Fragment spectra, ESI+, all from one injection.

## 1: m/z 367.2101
233.115:6[C12H18NaO3+] 251.126:75[C12H20NaO4+] 252.130:10 265.141:7[C13H22NaO4+] 293.136:12[C14H22NaO5+ (loss of C4H10O)] 309.168:10[C15H26NaO5+ (loss of C3H6O)] 349.199:24[C18H30NaO5+ (loss of H2O)] 350.202:6 365.193:26 367.210:100[precursor]
What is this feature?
C18H32NaO6+; most likely C18H32O6 as [M+Na]+. No structure assigned. Observed at 264 s.

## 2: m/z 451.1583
137.060:2[C8H9O2+] 151.039:2[C8H7O3+] 181.051:2[C9H9O4+] 267.156:4[C13H24NaO4+] 317.087:4 319.115:2[C15H20NaO6+] 435.199:4 435.235:5 449.216:6 451.158:100[precursor]
Annotation?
Ion formula probably C20H28NaO10+. Observed at 238 s.
Candidates for C20H28O10 [M+Na]+, with the chance of each: Furcatin, C=CCc1ccc(OC2OC(COC3OCC(O)(CO)C3O)C(O)C(O)C2O)cc1, p=21% | CC=Cc1ccc(OC2OC(COC3OCC(O)(CO)C3O)C(O)C(O)C2O)cc1, p=6% | C=CCc1ccc(OC2OC(COC3OCC(O)C(O)C3O)C(O)C(O)C2O)cc1, p=5% | CC=Cc1ccc(OC2OC(COC3OCC(O)C(O)C3O)C(O)C(O)C2O)cc1, p=5% | other, p=63%

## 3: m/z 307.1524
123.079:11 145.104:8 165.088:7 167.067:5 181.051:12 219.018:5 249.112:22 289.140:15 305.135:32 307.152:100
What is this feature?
Ion formula probably C15H24NaO5+. Observed at 237 s.

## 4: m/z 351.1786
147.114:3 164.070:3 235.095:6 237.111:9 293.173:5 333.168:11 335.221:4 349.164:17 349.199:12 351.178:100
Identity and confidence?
Composition C17H28NaO6+; not identified further. This scan alone may not settle the call. Observed at 261 s.

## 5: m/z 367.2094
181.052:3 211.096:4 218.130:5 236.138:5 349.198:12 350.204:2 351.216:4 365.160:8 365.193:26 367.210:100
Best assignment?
Ion formula probably C18H32NaO6+. Observed at 245 s.

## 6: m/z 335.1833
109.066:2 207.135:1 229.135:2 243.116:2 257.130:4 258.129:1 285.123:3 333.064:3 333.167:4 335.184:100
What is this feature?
Ion formula probably C17H28NaO5+. This scan alone may not settle the call. Observed at 267 s.

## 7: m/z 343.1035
93.072:11 95.087:10[C7H11+] 131.049:14[C9H7O+] 135.079:11 137.060:28[C8H9O2+] 140.047:18 153.055:9[C8H9O3+] 181.050:100[C9H9O4+] 182.052:11 341.190:12
What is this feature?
Ion formula probably C15H19O9+. Observed at 260 s.

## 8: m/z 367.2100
167.069:7[C7H12NaO3+] 233.116:9[C12H18NaO3+] 251.126:94[C12H20NaO4+] 252.129:7 293.137:16[C14H22NaO5+ (loss of C4H10O)] 309.170:7 349.199:29[C18H30NaO5+ (loss of H2O)] 350.203:5 365.193:46 367.210:100[precursor]
Identity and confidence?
C18H32NaO6+; most likely C18H32O6 as [M+Na]+. No structure assigned. Observed at 265 s.

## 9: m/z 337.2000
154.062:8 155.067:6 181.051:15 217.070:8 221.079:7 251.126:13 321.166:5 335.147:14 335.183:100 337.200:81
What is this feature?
Ion formula probably C17H30NaO5+. The call may need more than this one scan. Observed at 263 s.

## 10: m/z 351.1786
107.085:2[C8H11+] 145.101:2[C11H13+] 164.071:7 167.069:2[C7H12NaO3+] 237.110:4[C11H18NaO4+] 333.169:11[C17H26NaO5+ (loss of H2O)] 335.222:3 349.163:10 349.198:7 351.179:100[precursor]
What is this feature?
Ion formula probably C17H28NaO6+. Observed at 258 s.

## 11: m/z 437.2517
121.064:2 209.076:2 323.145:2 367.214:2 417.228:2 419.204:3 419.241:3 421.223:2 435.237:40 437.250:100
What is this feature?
Ion formula probably C22H38NaO7+. Observed at 266 s.

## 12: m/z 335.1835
137.059:3[C6H10NaO2+] 181.051:3[C9H9O4+] 221.079:20[C10H14NaO4+] 241.099:5 251.128:13 257.128:6 283.119:3 317.170:6 333.168:7 335.184:100[precursor]
What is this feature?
Ion formula probably C17H28NaO5+. This scan alone may not settle the call. Observed at 264 s.
Candidates for C17H28O5 [M+Na]+, with the chance of each: Arteether, CCOC1OC2OC3(C)CCC4C(C)CCC(C1C)C24OO3, p=24% | other, p=76%

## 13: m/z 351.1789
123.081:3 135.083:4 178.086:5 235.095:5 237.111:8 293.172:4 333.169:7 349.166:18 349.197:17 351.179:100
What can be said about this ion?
Ion formula probably C17H28NaO6+. This scan alone may not settle the call. Observed at 262 s.

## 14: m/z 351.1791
235.095:100[C11H16NaO4+] 236.099:9 251.125:6[C12H20NaO4+] 277.105:19[C13H18NaO5+ (loss of C4H10O)] 293.136:9[C14H22NaO5+ (loss of C3H6O)] 293.173:4 333.204:16 349.161:11 349.198:13 351.180:50[precursor]
What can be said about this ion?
Ion formula probably C17H28NaO6+. Observed at 267 s.

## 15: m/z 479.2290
107.049:100[C7H7O+] 108.054:12 133.064:28[C9H9O+] 145.064:10 147.081:13[C10H11O+] 187.112:36[C13H15O+] 281.156:17[C19H21O2+] 477.213:14 477.252:17 479.234:37[precursor]
Identity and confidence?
[M+H]+ of C25H34O9; a weak lead is OCC1OC(OC(CCc2ccc(O)cc2)CC(O)CCc2ccc(O)cc2)C(O)C(O)C1O or something close to it. Observed at 253 s.
Candidates for C25H34O9 [M+H]+, with the chance of each: OCC1OC(OC(CCc2ccc(O)cc2)CC(O)CCc2ccc(O)cc2)C(O)C(O)C1O, p=24% | other, p=76%

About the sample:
Species: Homo sapiens
Instrument: maXis
Preparation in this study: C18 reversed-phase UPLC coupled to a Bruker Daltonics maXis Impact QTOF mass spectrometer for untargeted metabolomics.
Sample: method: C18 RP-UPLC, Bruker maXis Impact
Title: ONR Fecal match - ONR Plasma match
MassIVE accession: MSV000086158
